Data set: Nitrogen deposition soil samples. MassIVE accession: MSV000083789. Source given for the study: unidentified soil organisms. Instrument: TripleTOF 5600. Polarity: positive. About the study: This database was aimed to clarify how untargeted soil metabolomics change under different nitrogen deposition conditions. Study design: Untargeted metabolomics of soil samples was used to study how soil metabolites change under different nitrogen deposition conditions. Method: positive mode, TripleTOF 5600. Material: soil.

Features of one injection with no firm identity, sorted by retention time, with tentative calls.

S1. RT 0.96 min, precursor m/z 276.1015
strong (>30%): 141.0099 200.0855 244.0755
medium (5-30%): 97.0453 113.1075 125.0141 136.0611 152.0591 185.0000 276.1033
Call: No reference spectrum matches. Ranked ion formulas (unconfirmed): C10H18N3O4S+ (87% of fragment height). Losses from the precursor: CH4O to 244.0755. Low-mass fragments fit 113.1075 C6H13N2+.

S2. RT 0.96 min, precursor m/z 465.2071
strong (>30%): 465.2097 [C19H33N2O11+ (precursor)]
medium (5-30%): 98.0593 [C5H8NO+] 235.1068 [C12H15N2O3+] 250.1024 303.1474 303.1638 430.0913
weak (<5%): 71.0505 [C4H7O+] 99.0445 [C5H7O2+]
Call: C19H33N2O11+; most likely C19H32N2O11 as [M+H]+. No structure assigned. A better scan would help confirm this.
Structure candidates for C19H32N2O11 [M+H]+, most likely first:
- 0.31 COC1=C(NC(CCC(N)=O)COC2OC(CO)C(O)C(O)C2O)CC(O)(CO)CC1=O
- 0.14 COC1=C(NC(CCC(N)=O)COC2C(CO)OC(O)C(O)C2O)CC(O)(CO)CC1=O
- 0.03 COC1=C(NC(CO)CCC(N)=O)CC(CO)(OC2C(CO)OC(O)C(O)C2O)CC1=O
- 0.52 none of these

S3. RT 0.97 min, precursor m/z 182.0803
strong (>30%): 91.0566 119.0489 [C8H7O+ (loss of CH5NO2)] 123.0450 [C7H7O2+ (loss of C2H5NO)] 136.0741
medium (5-30%): 65.0392 [C5H5+ (loss of C4H7NO3)] 77.0401 [C6H5+ (loss of C3H7NO3)] 79.0553 [C6H7+ (loss of C3H5NO3)] 95.0493 [C6H7O+ (loss of C3H5NO2)] 107.0489 [C7H7O+ (loss of C2H5NO2)] 147.0437 [C9H7O2+ (loss of H2O + NH3)]
Call: Ion formula C9H12NO3+; adduct and structure open. Likely class: Carboxylic acids and derivatives.

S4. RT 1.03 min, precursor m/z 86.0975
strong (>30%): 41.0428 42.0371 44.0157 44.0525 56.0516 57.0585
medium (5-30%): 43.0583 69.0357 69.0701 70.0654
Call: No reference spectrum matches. No confident formula. Losses from the precursor: NH3 to 69.0701. Low-mass fragments fit 70.0654 C4H8N+, 69.0701 C5H9+.

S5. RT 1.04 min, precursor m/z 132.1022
strong (>30%): 44.0527 86.0972 [C5H12N+ (loss of CH2O2)]
medium (5-30%): 41.0424 43.0572 56.0518 57.0599 69.0712 [C5H9+ (loss of CH5NO2)]
weak (<5%): 42.0369 45.0371 72.9384
Call: Tentatively Leucine, CC(C)CC(N)C(=O)O or a related isomer (C6H13NO2, [M+H]+). Likely class: Carboxylic acids and derivatives. A better scan would help confirm this.
Structure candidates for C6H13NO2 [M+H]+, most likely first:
- 0.58 Leucine, CC(C)CC(N)C(=O)O
- 0.11 Isoleucine, CCC(C)C(N)C(=O)O
- 0.31 none of these

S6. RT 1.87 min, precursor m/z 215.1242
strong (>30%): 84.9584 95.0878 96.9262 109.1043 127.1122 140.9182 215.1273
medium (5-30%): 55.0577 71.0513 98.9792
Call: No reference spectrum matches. No confident formula.

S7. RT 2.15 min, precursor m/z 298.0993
strong (>30%): 136.0627 [C5H6N5+ (loss of C6H10O3S)]
medium (5-30%): 119.0352 [C5H3N4+ (loss of C6H13NO3S)] 149.0488 194.0678 [C7H8N5O2+ (loss of C4H8OS)] 266.0886 282.0565
weak (<5%): 84.9615 87.0457 152.0580 177.0444 [C4H9N4O2S+ (loss of C7H7NO)]
Call: Tentatively 5'-methylthioadenosine, CSCC1OC(n2cnc3c(N)ncnc32)C(O)C1O or a related isomer (C11H15N5O3S, [M+H]+).
Structure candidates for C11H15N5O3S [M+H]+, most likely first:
- 0.45 5'-methylthioadenosine, CSCC1OC(n2cnc3c(N)ncnc32)C(O)C1O
- 0.55 none of these

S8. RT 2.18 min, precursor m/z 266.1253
strong (>30%): 234.0993 [C10H12N5O2+ (loss of CH4O)] 266.1251 [C11H16N5O3+ (precursor)]
medium (5-30%): 106.0423 175.0631 203.0582 205.0989 206.1025 [C9H12N5O+ (loss of C2H4O2)]
weak (<5%): 134.0395 136.0534 147.0665 [C7H7N4+ (loss of C4H9NO3)]
Call: C11H16N5O3+; most likely C11H15N5O3 as [M+H]+. No structure assigned.

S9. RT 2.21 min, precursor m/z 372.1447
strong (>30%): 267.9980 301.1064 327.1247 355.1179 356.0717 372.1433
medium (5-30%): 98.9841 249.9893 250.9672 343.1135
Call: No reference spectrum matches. No confident formula. Losses from the precursor: NH3 to 355.1179, CH3NO to 327.1247.

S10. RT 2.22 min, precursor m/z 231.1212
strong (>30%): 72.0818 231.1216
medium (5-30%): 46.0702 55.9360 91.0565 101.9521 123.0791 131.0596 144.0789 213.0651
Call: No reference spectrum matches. No confident formula. Low-mass fragments fit 72.0818 C4H10N+.

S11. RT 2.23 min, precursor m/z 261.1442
strong (>30%): 84.0453 [C4H6NO+ (loss of C7H15NO4)] 86.0977 [C5H12N+ (loss of C6H9NO5)] 132.1027 [C6H14NO2+ (loss of C5H7NO3)]
medium (5-30%): 69.0710 [C5H9+ (loss of C6H12N2O5)] 84.9607 97.9675 130.0502 [C5H8NO3+ (loss of C6H13NO2)] 198.1097 243.0888 244.1188 [C11H18NO5+ (loss of NH3)]
Call: Tentatively gamma-Glutamylleucine, CC(C)CC(NC(=O)CCC(N)C(=O)O)C(=O)O or a related isomer (C11H20N2O5, [M+H]+). Likely class: Carboxylic acids and derivatives.
Structure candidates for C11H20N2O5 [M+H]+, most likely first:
- 0.55 gamma-Glutamylleucine, CC(C)CC(NC(=O)CCC(N)C(=O)O)C(=O)O
- 0.15 gamma-Glu-Ile, CCC(C)C(NC(=O)CCC(N)C(=O)O)C(=O)O
- 0.08 2-[[(4S)-4-amino-4-carboxybutanoyl]amino]hexanoic acid, CCCCC(NC(=O)CCC(N)C(=O)O)C(=O)O
- 0.22 none of these

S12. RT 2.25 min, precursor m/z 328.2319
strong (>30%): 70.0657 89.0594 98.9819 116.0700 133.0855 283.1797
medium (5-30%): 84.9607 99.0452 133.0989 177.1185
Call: Best ion formula, uncertain: C14H34NO7+. A better scan would help confirm this. Some main peaks are unassigned, so the spectrum may be mixed.

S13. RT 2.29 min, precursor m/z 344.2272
strong (>30%): 45.0364 89.0597 [C4H9O2+] 133.0859 [C6H13O3+] 327.2008 [C14H31O8+ (loss of NH3)]
medium (5-30%): 175.0702 177.1149 266.0448 283.1843 298.0504 327.0753
Call: Best ion formula, uncertain: C14H34NO8+. A better scan would help confirm this.

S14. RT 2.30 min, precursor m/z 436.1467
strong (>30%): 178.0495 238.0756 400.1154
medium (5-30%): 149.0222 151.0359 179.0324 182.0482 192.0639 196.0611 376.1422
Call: Ion formula C17H26NO12+; adduct and structure open. A better scan would help confirm this. Some main peaks are unassigned, so the spectrum may be mixed.

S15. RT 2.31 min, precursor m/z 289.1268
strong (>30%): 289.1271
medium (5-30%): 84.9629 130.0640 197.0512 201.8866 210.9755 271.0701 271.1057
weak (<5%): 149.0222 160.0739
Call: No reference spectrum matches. No confident formula.

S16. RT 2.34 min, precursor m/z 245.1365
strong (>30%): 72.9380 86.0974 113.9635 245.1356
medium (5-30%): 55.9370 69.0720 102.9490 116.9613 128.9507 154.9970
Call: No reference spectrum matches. No confident formula. Low-mass fragments fit 86.0974 C5H12N+. Possible markers: 86.0974 (leucine or isoleucine immonium).

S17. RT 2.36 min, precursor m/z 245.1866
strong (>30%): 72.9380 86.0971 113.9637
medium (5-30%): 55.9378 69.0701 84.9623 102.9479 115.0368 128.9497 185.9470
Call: C12H25N2O3+; most likely C12H24N2O3 as [M+H]+. No structure assigned.

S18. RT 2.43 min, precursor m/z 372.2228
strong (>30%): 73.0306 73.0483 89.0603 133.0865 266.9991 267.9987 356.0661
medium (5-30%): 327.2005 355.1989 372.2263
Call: Best ion formula, uncertain: C15H34NO9+. A better scan would help confirm this. Some main peaks are unassigned, so the spectrum may be mixed.

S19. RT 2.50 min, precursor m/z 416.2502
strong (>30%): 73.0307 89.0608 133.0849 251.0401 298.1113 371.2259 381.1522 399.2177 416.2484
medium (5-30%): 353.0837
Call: Best ion formula, uncertain: C17H38NO10+. A better scan would help confirm this.

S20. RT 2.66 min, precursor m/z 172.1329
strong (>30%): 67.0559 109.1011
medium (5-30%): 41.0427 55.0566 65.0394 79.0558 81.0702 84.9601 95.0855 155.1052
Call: Ion formula C9H18NO2+; adduct and structure open. Some main peaks are unassigned, so the spectrum may be mixed.

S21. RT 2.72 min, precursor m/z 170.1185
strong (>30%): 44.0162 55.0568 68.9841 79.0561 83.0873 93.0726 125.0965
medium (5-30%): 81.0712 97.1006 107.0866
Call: Ion formula C9H16NO2+; adduct and structure open. A better scan would help confirm this. Some main peaks are unassigned, so the spectrum may be mixed.

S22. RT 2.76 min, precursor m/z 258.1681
strong (>30%): 81.0696 [C6H9+ (loss of C7H15NO4)] 91.0556 [C7H7+ (loss of C6H17NO4)] 105.0718 121.0643 [C8H9O+ (loss of C5H15NO3)] 141.0711 [C11H9+ (loss of C2H15NO4)] 159.1158 [C12H15+ (loss of CH9NO4)] 187.1118 [C13H15O+ (loss of H9NO3)] 223.0560 223.1331 [C13H19O3+ (loss of H2O + NH3)]
medium (5-30%): 133.1027 [C10H13+ (loss of C3H11NO4)]
Call: Best ion formula, uncertain: C13H24NO4+.

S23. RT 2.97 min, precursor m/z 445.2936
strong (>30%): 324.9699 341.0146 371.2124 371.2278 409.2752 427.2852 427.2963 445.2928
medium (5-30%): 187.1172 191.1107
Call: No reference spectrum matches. No confident formula. Losses from the precursor: H2O to 427.2852, 2 H2O to 409.2752.

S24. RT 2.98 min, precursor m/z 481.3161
strong (>30%): 371.2187 427.2852 [C27H39O4+ (loss of 3 H2O)] 445.2956 [C27H41O5+ (loss of 2 H2O)]
medium (5-30%): 165.1282 [C11H17O+] 301.1790 313.2189 319.1812 329.2154 409.2681 463.2984
Call: Likely Ecdysterone, CC(C)(O)CCC(O)C(C)(O)C1CCC2(O)C3=CC(=O)C4CC(O)C(O)CC4(C)C3CCC12C (C27H44O7, [M+H]+). Likely class: Steroids and steroid derivatives.
Structure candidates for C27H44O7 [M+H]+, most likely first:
- 0.74 Ecdysterone, CC(C)(O)CCC(O)C(C)(O)C1CCC2(O)C3=CC(=O)C4CC(O)C(O)CC4(C)C3CCC12C
- 0.03 CC(C)(O)CCC(O)C(C)(O)C1CCC(=O)C23CC(=O)C4CC(O)C(O)CC4(C)C2CCC13C
- 0.23 none of these

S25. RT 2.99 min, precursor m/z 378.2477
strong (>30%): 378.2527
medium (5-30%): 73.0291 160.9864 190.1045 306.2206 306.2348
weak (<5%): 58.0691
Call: Best ion formula, uncertain: C18H36NO7+. A better scan would help confirm this.

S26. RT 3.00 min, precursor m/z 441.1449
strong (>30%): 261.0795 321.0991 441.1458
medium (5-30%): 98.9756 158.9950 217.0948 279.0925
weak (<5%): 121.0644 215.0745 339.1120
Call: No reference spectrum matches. Ranked ion formulas (unconfirmed): C18H25N4O7S+ (97% of fragment height). Losses from the precursor: C6H10O5 to 279.0925, C6H12O6 to 261.0795.

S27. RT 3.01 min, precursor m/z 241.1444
strong (>30%): 91.0550 [C7H7+ (loss of C6H14O4)] 93.0698 [C7H9+ (loss of C6H12O4)] 135.1161 [C10H15+ (loss of C3H6O4)] 137.0963 [C9H13O+ (loss of C4H8O3)] 177.1307
medium (5-30%): 69.0357 77.0392 [C6H5+ (loss of C7H16O4)] 107.0880 121.0660 [C8H9O+ (loss of C5H12O3)] 159.1162 [C12H15+ (loss of CH6O4)]
Call: C13H21O4+; most likely C13H20O4 as [M+H]+. No structure assigned.

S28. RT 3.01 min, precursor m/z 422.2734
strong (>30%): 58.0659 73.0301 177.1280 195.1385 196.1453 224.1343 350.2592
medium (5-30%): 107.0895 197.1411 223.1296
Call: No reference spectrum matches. No confident formula. Low-mass fragments fit 73.0301 C3H5O2+, 58.0659 C3H8N+.

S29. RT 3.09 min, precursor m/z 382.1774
strong (>30%): 147.0426 191.0831 [C10H11N2O2+ (loss of C11H13NO2)]
medium (5-30%): 119.0481 162.0567 [C9H8NO2+] 173.0752 329.1337 337.1206 [C19H17N2O4+ (loss of C2H7N)] 347.1531 364.1771 382.1740 [C21H24N3O4+ (precursor)]
Call: Best ion formula, uncertain: C21H24N3O4+.

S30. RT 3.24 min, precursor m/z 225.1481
strong (>30%): 67.0554 [C5H7+ (loss of C8H14O3)] 77.0386 [C6H5+ (loss of C7H16O3)] 91.0559 [C7H7+ (loss of C6H14O3)] 101.9500 105.0693 [C8H9+ (loss of C5H12O3)] 119.0862 [C9H11+ (loss of C4H10O3)] 192.9994 209.0304
medium (5-30%): 95.0855 [C7H11+ (loss of C6H10O3)] 123.0806 [C8H11O+ (loss of C5H10O2)]
Call: Ion formula C13H21O3+; adduct and structure open.

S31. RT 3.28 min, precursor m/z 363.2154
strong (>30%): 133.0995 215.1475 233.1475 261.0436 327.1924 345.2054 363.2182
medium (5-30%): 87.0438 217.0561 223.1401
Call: Best ion formula, uncertain: C21H31O5+. Some main peaks are unassigned, so the spectrum may be mixed.

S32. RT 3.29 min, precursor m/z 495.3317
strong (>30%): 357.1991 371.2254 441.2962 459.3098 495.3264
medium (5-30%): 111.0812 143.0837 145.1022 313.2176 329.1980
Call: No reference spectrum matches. No confident formula. Losses from the precursor: 2 H2O to 459.3098. Low-mass fragments fit 145.1022 C11H13+.

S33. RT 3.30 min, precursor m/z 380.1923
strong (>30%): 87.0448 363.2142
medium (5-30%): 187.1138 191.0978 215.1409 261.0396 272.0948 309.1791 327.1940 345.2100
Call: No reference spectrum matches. No confident formula. Low-mass fragments fit 87.0448 C4H7O2+.

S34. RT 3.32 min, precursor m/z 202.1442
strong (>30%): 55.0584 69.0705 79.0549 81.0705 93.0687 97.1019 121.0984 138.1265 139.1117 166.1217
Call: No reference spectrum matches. No confident formula. Low-mass fragments fit 97.1019 C7H13+, 81.0705 C6H9+, 69.0705 C5H9+.
